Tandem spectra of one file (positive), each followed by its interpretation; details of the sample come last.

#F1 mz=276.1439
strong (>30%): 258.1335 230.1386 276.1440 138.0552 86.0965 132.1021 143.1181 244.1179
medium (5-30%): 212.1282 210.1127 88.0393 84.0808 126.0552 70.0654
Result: Composition C12H22NO6+; not identified further. This scan alone may not settle the call. Estimated probability 0.92. Retention 0.4 min.
Assigned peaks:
  276.1440 C12H22NO6+ (precursor)
  258.1335 C12H20NO5+
  244.1179 C11H18NO5+
  230.1386 C11H20NO4+
  212.1282 C11H18NO3+
  210.1127 C11H16NO3+
  138.0552 C7H8NO2+
  132.1021 C6H14NO2+
  126.0552 C6H8NO2+
  88.0393 C3H6NO2+
  86.0965 C5H12N+
  84.0808 C5H10N+
  70.0654 C4H8N+

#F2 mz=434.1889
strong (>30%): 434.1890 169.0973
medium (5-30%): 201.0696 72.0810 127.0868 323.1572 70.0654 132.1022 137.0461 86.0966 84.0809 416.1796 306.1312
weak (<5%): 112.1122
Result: C17H32N5O4S2+; most likely C17H31N5O4S2 as [M+H]+. No structure assigned. Likely class: Carboxylic acids and derivatives. Estimated probability 0.85. Retention 0.4 min.
Assigned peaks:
  434.1890 C17H32N5O4S2+ (precursor)
  416.1796 C17H30N5O3S2+
  323.1572 C12H27N4O2S2+
  306.1312 C12H24N3O2S2+
  169.0973 C8H13N2O2+
  132.1022 C6H14NO2+
  127.0868 C6H11N2O+
  112.1122 C7H14N+
  86.0966 C5H12N+
  84.0809 C5H10N+
  72.0810 C4H10N+
  70.0654 C4H8N+

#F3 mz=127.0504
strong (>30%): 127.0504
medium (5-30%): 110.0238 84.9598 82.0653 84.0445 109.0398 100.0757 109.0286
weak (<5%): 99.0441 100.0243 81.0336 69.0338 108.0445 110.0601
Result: [M+H]+ of C5H6N2O2; best candidate, uncertain: Thymine, Cc1cnc(O)nc1O. Retention 0.4 min.

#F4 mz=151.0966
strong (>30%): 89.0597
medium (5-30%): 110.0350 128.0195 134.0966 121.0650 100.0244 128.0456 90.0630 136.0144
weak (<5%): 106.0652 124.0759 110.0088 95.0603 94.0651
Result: Likely Triethylene glycol, OCCOCCOCCO (C6H14O4, [M+H]+). Likely class: Organooxygen compounds. Estimated probability 0.73. Retention 0.4 min.
Assigned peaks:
  89.0597 C4H9O2+ (piece *CCOCCO)
Candidates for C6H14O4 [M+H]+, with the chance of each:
  Triethylene glycol, OCCOCCOCCO (73%)
  none of these (27%)

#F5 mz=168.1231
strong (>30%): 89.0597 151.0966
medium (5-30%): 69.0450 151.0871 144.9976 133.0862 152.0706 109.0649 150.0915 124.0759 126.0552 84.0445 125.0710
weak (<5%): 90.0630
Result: [M+NH4]+ of C6H14O4; best candidate, uncertain: Triethylene glycol, OCCOCCOCCO. Estimated probability 0.70. Retention 0.4 min.
Assigned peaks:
  151.0966 C6H15O4+
  133.0862 C6H13O3+
  89.0597 C4H9O2+
Candidates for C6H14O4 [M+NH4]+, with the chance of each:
  Triethylene glycol, OCCOCCOCCO (70%)
  none of these (30%)

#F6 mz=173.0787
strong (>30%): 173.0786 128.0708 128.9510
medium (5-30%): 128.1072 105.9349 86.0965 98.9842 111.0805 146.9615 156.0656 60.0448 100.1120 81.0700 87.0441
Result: Fragments with one fitting formula: 128.0708 C6H10NO2+. Retention 0.4 min.

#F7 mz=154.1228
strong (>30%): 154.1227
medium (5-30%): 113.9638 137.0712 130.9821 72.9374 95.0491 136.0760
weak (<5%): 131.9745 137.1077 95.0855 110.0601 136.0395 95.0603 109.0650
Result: Best ion formula, uncertain: C9H16NO+. Retention 0.4 min.

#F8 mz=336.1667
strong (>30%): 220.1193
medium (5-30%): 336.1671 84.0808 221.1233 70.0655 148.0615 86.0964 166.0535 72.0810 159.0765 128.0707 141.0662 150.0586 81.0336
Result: Best ion formula, uncertain: C15H22N5O4+. Estimated probability 0.55. Retention 0.4 min.
Assigned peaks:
  336.1671 C15H22N5O4+ (precursor)
  220.1193 C10H14N5O+
  166.0535 C11H6N2+•
  159.0765 C6H11N2O3+
  141.0662 C6H9N2O2+
  128.0707 C6H10NO2+
  86.0964 C5H12N+
  84.0808 C5H10N+
  81.0336 C5H5O+
  72.0810 C4H10N+
  70.0655 C4H8N+
Candidates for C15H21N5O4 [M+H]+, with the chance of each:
  2  -Deoxy-trans-zeatin riboside, CC(=CCNc1ncnc2c1ncn2C1CC(O)C(CO)O1)CO (10%)
  none of these (90%)

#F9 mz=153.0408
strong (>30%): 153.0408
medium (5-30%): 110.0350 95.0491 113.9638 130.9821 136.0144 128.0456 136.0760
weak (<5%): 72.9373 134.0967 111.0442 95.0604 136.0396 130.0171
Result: C5H5N4O2+; most likely C5H4N4O2 as [M+H]+. No structure assigned. Retention 0.4 min.

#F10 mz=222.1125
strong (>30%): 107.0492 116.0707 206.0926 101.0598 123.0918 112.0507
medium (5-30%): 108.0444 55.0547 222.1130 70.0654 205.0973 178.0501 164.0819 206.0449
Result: C12H16NO3+; most likely C12H15NO3 as [M+H]+. No structure assigned. Estimated probability 0.85. Retention 0.5 min.
Assigned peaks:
  222.1130 C12H16NO3+ (precursor)
  178.0501 C9H8NO3+
  116.0707 C5H10NO2+
  108.0444 C6H6NO+
  107.0492 C7H7O+
  101.0598 C5H9O2+
  70.0654 C4H8N+
  55.0547 C4H7+

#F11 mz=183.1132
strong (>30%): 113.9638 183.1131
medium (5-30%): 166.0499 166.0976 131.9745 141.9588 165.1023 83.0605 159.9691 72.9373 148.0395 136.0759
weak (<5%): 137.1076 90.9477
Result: Best ion formula, uncertain: C9H15N2O2+. This ion alone may not settle the call. Some main peaks are unassigned, so the spectrum may be mixed. Retention 0.5 min.

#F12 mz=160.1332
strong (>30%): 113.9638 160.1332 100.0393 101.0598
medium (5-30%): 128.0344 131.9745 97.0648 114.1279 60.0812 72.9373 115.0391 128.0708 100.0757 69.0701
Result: Best ion formula, uncertain: C8H18NO2+. Some main peaks are unassigned, so the spectrum may be mixed. Retention 0.5 min.

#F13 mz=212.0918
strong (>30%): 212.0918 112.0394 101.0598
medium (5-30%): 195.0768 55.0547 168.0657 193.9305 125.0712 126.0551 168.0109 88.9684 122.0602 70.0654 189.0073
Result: C10H14NO4+; most likely C10H13NO4 as [M+H]+. No structure assigned. Estimated probability 0.77. Retention 0.5 min.
Assigned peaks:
  212.0918 C10H14NO4+ (precursor)
  168.0657 C8H10NO3+
  126.0551 C6H8NO2+
  122.0602 C7H8NO+
  112.0394 C5H6NO2+
  101.0598 C5H9O2+
  70.0654 C4H8N+
  55.0547 C4H7+
Candidates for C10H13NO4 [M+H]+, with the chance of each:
  methyldopa, CC(N)(Cc1ccc(O)c(O)c1)C(=O)O (6%)
  5-(3-hydroxy-4-oxo-1-pyridinyl)pentanoic acid, O=C(O)CCCCn1ccc(=O)c(O)c1 (4%)
  2-[bis(2-hydroxyethyl)amino]cyclohexa-2,5-diene-1,4-dione, O=C1C=CC(=O)C(N(CCO)CCO)=C1 (3%)
  none of these (87%)

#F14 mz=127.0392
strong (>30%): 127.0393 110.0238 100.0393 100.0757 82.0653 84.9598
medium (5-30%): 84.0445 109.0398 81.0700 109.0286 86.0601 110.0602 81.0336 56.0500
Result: Best ion formula, uncertain: C6H7O3+. This scan alone may not settle the call. Retention 0.5 min.

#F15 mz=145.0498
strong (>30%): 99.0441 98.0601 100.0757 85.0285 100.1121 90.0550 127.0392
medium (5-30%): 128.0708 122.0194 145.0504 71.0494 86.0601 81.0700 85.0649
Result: Neutral losses: H2O to 127.0392, CH2O2 to 99.0441, C2H4O2 to 85.0285, C2H2O3 to 71.0494. Fragments with one fitting formula: 127.0392 C6H7O3+, 99.0441 C5H7O2+, 85.0649 C5H9O+, 85.0285 C4H5O2+, 71.0494 C4H7O+. Retention 0.5 min.

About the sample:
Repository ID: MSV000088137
